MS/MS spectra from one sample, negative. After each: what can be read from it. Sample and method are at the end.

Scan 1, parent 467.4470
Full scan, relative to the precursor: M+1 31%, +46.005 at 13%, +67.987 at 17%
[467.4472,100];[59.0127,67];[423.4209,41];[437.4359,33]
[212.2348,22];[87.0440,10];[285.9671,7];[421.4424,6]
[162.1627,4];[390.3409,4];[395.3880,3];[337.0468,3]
The ion is C30H59O3-. It comes off at 23.9 min. CE 30.

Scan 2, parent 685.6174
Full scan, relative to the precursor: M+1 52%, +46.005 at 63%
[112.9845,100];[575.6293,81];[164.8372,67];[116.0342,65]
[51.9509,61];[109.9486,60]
Likely inorganic or metal-containing ion. It comes off at 23.9 min. CE 30.

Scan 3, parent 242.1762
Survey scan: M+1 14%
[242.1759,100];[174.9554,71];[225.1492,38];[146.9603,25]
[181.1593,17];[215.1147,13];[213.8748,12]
Ion formula probably C13H24NO3-. The call may need more than this one scan. It comes off at 23.9 min. CE 30.

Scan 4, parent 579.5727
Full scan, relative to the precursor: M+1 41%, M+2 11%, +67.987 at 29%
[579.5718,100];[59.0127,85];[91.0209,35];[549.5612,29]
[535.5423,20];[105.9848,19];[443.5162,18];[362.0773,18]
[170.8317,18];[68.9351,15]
Ion formula probably C38H75O3-. It comes off at 23.9 min. CE 30.

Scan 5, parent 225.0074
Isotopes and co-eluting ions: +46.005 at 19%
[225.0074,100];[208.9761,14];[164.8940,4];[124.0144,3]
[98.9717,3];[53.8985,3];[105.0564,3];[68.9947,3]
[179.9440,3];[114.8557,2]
Likely inorganic or metal-containing ion. It comes off at 23.9 min. CE 30.

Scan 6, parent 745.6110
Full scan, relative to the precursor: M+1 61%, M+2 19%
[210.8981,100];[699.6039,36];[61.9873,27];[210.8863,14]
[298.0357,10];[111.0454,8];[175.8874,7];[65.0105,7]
Neutral losses: CH2O2 to 699.6039. It comes off at 23.9 min. CE 30.

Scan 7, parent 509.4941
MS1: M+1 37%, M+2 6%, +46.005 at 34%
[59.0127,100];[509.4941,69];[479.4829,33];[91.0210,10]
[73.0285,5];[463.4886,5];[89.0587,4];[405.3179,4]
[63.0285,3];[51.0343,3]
Ion formula probably C33H65O3-. It comes off at 24.0 min. CE 30.
Peaks: 59.0127 = C2H3O2- | 73.0285 = C3H5O2- | 463.4886 = C32H63O- (CH2O2 lost) | 479.4829 = C32H63O2- (CH2O lost) | 509.4941 = C33H65O3- (precursor)

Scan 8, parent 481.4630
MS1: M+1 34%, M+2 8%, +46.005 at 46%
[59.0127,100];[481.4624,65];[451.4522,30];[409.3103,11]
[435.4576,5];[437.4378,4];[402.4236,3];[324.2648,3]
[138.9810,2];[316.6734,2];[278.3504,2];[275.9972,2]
The ion is C31H61O3-. It comes off at 24.0 min. CE 30.

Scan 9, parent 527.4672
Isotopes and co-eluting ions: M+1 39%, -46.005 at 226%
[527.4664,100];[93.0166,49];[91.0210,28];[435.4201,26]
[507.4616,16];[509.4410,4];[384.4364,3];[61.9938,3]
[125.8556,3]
Ion formula probably C32H63O5-. This ion alone may not settle the call. It comes off at 24.0 min. CE 30.

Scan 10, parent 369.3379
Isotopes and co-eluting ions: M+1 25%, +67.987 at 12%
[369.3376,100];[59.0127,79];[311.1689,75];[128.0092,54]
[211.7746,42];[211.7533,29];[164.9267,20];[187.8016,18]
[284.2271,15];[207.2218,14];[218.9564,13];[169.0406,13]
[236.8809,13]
Ion formula probably C23H45O3-. Some main peaks are unassigned, so the spectrum may be mixed. It comes off at 24.0 min. CE 30.

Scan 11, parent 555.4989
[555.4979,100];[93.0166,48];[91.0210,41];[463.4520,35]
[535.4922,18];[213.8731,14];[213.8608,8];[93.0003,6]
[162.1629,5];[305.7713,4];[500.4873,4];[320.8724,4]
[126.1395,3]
Ion formula probably C34H67O5-. This ion alone may not settle the call. The spectrum may be mixed. It comes off at 24.0 min. CE 30.

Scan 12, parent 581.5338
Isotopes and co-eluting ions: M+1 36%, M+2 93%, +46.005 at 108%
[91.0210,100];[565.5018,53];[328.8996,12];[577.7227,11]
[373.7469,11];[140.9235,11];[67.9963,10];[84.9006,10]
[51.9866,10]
Likely inorganic or metal-containing ion. It comes off at 24.0 min. CE 30.

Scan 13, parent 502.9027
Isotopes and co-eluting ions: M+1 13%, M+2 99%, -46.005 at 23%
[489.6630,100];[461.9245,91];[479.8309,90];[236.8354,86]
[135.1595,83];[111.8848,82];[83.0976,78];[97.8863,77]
Likely inorganic or metal-containing ion. It comes off at 24.0 min. CE 30.

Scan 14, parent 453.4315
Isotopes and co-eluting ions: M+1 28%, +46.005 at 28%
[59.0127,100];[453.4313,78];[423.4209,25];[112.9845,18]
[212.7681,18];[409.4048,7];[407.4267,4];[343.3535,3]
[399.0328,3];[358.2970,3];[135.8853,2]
The ion is C29H57O3-. It comes off at 24.0 min. CE 30.

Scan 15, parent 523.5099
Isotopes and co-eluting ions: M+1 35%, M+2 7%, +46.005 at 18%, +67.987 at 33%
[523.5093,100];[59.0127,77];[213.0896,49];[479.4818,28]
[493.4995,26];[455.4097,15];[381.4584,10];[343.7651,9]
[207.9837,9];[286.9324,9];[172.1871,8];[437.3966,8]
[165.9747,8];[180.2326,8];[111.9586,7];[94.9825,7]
Ion formula probably C34H67O3-. It comes off at 24.0 min. CE 30.

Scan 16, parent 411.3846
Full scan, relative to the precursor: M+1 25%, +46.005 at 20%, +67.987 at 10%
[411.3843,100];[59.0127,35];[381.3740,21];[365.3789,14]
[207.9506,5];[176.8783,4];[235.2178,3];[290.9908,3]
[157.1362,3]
Neutral losses: CH2O to 381.3740, CH2O2 to 365.3789. It comes off at 24.1 min. CE 30.

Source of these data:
MS platform: Thermo Q Exactive HF-X Orbitrap
Study design: Lipidomics of plasma lipoprotein fractions separated by size exclusion chromatography from transgenic mice carrying human PNPLA3 I148M or wild-type PNPLA3. The aim is to compare triglyceride abundance across VLDL fractions to assess VLDL secretion differences.
Run details: method: reversed phase C30, polarity switching; run type: pooled QC; sec fraction: QC Pool; sample source: Plasma VLDL Fraction; chromatography: Reversed phase; Thermo Accucore C30 (150 x 2.1 mm, 2.6 µm)
Project: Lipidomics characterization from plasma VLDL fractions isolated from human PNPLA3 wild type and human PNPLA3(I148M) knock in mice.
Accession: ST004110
